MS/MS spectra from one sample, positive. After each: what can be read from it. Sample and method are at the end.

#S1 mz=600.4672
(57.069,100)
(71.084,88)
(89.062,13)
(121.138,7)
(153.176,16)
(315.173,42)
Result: [M+NH4]+ of C30H62O10; a weak lead is Polidocanol, CCCCCCCCCCCCOCCOCCOCCOCCOCCOCCOCCOCCOCCO or something close to it. Retention 0.9 min.

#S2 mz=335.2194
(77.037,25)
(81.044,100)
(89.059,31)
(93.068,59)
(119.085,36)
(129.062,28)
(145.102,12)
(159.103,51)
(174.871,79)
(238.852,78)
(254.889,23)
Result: Ion formula probably C18H32NaO4+. This scan alone may not settle the call. Much of the strong signal is not assigned to this ion. Retention 0.9 min.

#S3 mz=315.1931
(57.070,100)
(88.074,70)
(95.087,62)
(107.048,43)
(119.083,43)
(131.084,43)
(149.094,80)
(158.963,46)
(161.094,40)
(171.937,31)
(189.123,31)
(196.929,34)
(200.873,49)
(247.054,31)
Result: Ion formula probably C18H28NaO3+. Retention 0.9 min.

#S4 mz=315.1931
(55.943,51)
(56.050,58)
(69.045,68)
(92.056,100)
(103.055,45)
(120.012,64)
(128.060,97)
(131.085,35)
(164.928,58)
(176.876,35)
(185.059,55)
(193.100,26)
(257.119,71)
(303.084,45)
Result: Small ions: 131.085 C10H11+, 103.055 C8H7+, 69.045 C3H5N2+, 56.050 C3H6N+. Retention 0.9 min.

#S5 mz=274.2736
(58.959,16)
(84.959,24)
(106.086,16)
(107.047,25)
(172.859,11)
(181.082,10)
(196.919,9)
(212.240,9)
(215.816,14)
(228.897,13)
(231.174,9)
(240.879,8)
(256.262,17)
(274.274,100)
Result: Likely formula C16H35NO2 ([M+H]+, ion C16H36NO2+). Retention 1.0 min.

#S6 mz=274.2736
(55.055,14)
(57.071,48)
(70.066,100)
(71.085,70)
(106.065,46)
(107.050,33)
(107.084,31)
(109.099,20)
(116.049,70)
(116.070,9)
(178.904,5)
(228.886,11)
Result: The ion is C16H36NO2+. Retention 1.0 min.

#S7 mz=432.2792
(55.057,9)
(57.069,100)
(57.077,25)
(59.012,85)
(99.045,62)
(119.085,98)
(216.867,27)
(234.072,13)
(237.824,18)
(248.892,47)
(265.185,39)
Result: [M+NH4]+ of C18H38O10; a weak lead is Nonaethylene glycol, OCCOCCOCCOCCOCCOCCOCCOCCOCCO or something close to it. This scan alone may not settle the call. (p = 0.65). Retention 1.0 min.
Fragment ions: 119.085 C9H11+ | 99.045 C5H7O2+ | 59.012 C2H3O2+ | 57.069 C4H9+
Chance of each structure for C18H38O10 [M+NH4]+: Nonaethylene glycol, OCCOCCOCCOCCOCCOCCOCCOCCOCCO: 0.23 | not listed: 0.77

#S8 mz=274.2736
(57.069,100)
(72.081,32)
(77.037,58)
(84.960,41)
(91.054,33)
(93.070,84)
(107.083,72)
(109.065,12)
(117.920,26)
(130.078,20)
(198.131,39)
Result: The ion is C16H36NO2+. Retention 1.0 min.

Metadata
Source: Tunicata
MS platform: 6545 Q-TOF LC/MS
Preparation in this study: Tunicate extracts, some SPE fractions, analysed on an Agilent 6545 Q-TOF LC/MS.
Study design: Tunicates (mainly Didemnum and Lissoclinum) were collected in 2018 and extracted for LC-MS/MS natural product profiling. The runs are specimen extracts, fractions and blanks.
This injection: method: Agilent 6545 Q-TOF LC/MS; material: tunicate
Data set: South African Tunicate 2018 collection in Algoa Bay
